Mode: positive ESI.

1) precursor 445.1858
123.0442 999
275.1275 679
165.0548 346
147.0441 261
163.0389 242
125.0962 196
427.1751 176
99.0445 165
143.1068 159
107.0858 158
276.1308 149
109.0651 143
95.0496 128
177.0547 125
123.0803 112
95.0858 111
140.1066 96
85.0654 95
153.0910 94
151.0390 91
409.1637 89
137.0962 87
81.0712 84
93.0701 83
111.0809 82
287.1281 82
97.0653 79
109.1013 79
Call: Neutral losses: H2O to 427.1751. Candidate ion formulas, none certain: C24H29O8+ 0.86; C25H25N4O4+ 0.13. Under C24H29O8+: assigned ions: 275.1275 C16H19O4+, 165.0548 C9H9O3+, 147.0441 C9H7O2+, 123.0442 C7H7O2+. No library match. Observed at 203 s.

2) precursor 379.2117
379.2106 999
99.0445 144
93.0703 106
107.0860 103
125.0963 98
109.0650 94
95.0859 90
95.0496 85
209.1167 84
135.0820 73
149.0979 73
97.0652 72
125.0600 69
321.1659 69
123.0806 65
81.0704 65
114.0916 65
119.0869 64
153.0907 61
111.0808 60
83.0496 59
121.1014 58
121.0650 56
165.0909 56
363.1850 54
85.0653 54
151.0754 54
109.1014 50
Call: Fragment formulas: 109.0650 C7H9O+, 107.0860 C8H11+, 99.0445 C5H7O2+, 95.0859 C7H11+, 95.0496 C6H7O+, 93.0703 C7H9+. C21H31O6+; most likely C21H30O6 as [M+H]+. No structure assigned. (p = 0.74). Observed at 185 s.

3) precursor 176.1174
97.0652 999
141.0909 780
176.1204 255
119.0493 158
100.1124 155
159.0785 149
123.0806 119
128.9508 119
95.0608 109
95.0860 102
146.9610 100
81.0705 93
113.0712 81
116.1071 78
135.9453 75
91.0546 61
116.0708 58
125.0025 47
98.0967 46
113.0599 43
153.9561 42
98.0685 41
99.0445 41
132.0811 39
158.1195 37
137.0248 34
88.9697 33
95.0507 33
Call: Ion formula probably C10H14N3+. A better scan would help confirm this. Much of the strong signal is not assigned to this ion. Observed at 40 s.

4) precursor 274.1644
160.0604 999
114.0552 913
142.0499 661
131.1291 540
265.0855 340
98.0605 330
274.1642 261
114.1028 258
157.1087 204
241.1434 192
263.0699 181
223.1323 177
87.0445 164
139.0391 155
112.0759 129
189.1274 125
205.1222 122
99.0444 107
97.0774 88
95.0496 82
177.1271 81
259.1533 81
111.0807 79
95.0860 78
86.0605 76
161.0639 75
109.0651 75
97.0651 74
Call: Fragments: 160.0604 C6H10NO4+, 142.0499 C6H8NO3+, 139.0391 C7H7O3+, 114.0552 C5H8NO2+, 98.0605 C5H8NO+, 87.0445 C4H7O2+. C13H24NO5+; most likely C13H23NO5 as [M+H]+. No structure assigned. (p = 0.81). Observed at 129 s.

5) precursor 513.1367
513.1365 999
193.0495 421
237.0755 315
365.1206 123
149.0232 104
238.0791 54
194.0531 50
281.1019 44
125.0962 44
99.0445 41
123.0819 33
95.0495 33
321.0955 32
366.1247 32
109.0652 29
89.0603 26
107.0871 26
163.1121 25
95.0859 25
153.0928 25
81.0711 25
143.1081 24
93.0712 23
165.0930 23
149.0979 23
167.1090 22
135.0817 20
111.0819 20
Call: Fragments: 365.1206 C16H22NaO8+, 237.0755 C12H13O5+, 193.0495 C10H9O4+. Ion formula probably C24H26NaO11+. (p = 0.83). Observed at 216 s.

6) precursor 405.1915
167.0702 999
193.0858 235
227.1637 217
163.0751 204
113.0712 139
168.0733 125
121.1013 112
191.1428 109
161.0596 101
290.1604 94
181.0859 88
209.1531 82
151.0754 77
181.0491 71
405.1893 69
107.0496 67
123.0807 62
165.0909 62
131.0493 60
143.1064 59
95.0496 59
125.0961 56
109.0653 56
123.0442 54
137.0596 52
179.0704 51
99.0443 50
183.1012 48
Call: Ion formula probably C22H29O7+. A better scan would help confirm this. (p = 0.75). Observed at 149 s.

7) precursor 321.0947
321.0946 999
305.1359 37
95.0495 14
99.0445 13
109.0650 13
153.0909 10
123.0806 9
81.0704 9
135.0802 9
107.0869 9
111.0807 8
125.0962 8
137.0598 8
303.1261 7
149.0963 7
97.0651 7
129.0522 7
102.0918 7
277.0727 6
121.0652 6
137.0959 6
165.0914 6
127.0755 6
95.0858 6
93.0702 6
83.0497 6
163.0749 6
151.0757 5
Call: Low-mass fragments fit 137.0598 C8H9O2+, 111.0807 C7H11O+, 109.0650 C7H9O+, 102.0918 C5H12NO+, 99.0445 C5H7O2+, 97.0651 C6H9O+, 95.0495 C6H7O+, 81.0704 C6H9+. No formula scored well. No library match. Observed at 147 s.

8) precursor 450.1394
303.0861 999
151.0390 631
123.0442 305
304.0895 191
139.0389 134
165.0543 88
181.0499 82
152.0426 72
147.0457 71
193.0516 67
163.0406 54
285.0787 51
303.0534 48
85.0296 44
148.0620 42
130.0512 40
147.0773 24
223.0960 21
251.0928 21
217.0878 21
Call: Fragment formulas: 303.0861 C16H15O6+, 181.0499 C9H9O4+, 165.0543 C9H9O3+, 151.0390 C8H7O3+, 139.0389 C7H7O3+, 123.0442 C7H7O2+. Ion formula probably C21H24NO10+. (p = 0.52). Observed at 90 s.

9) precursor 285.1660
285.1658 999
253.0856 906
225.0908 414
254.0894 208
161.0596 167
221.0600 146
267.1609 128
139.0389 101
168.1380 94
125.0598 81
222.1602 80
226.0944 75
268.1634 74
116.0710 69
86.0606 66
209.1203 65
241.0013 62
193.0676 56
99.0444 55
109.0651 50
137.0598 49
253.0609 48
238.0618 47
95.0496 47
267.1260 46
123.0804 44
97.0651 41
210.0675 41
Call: No formula scored well. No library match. Observed at 102 s.

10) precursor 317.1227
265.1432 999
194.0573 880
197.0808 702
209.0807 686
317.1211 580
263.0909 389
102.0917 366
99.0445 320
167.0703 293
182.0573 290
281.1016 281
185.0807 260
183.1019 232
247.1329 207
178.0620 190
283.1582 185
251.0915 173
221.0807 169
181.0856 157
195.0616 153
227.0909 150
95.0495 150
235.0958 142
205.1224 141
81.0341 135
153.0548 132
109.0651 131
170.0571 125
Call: Neutral losses: 2 H2O to 281.1016, 3 H2O to 263.0909, C5H8O4 to 185.0807. Low-mass fragments fit 153.0548 C8H9O3+, 109.0651 C7H9O+, 102.0917 C5H12NO+, 99.0445 C5H7O2+, 95.0495 C6H7O+. No formula scored well. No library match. Observed at 116 s.

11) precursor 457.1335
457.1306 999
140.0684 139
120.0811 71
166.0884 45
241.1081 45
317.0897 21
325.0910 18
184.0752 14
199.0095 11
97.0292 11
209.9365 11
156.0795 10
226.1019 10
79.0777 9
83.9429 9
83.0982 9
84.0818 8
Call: Neutral losses: C5H8O4 to 325.0910. Low-mass fragments fit 120.0811 C8H10N+. Commonly read as 120.0811 (phenylalanine immonium), though other structures fit. No formula scored well. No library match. Observed at 35 s.

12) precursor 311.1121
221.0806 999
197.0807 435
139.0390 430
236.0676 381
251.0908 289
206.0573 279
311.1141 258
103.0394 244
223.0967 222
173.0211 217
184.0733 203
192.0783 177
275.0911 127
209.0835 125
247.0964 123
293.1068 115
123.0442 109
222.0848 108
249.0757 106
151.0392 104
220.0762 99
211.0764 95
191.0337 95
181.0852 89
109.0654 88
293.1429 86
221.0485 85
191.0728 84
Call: Neutral losses: 2 H2O to 275.0911, C2H4O2 to 251.0908, CH2O2 + H2O to 247.0964. Composition C15H19O7+; not identified further. A better scan would help confirm this. (p = 0.92). Observed at 107 s.

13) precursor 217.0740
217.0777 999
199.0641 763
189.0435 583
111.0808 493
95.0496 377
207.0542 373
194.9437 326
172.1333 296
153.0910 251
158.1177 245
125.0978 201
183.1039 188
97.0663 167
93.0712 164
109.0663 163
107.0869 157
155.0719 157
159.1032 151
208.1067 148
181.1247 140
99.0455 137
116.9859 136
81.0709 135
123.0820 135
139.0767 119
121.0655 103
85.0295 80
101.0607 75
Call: Neutral losses: H2O to 199.0641, C2H4 to 189.0435. Low-mass fragments fit 111.0808 C7H11O+, 95.0496 C6H7O+. No formula scored well. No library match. Observed at 60 s.

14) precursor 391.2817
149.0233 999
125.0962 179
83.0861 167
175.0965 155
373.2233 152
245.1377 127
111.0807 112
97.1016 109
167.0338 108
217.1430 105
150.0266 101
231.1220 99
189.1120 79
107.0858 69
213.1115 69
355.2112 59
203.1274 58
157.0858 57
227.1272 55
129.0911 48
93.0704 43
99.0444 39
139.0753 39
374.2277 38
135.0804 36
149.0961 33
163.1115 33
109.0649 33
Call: Low-mass fragments fit 157.0858 C8H13O3+, 111.0807 C7H11O+, 107.0858 C8H11+, 97.1016 C7H13+, 83.0861 C6H11+. Candidate ion formulas, none certain: C22H40NaO4+ 0.11. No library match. Observed at 214 s.

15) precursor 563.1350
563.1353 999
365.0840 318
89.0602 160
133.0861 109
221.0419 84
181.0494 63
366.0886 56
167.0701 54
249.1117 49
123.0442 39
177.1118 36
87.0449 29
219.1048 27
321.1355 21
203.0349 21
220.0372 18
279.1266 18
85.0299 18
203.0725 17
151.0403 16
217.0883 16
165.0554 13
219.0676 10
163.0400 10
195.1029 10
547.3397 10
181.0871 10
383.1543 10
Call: Low-mass fragments fit 133.0861 C6H13O3+, 123.0442 C7H7O2+, 89.0602 C4H9O2+. Commonly read as 133.0861 (polyethylene glycol unit), 89.0602 (polyethylene glycol unit), though other structures fit. No formula scored well. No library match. Observed at 143 s.

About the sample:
Source given for the study: environmental samples
Acquired on: Q-Exactive
Preparation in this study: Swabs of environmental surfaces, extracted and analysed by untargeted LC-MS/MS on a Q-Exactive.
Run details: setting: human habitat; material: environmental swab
Project: MS Human Habitat Group 2
MassIVE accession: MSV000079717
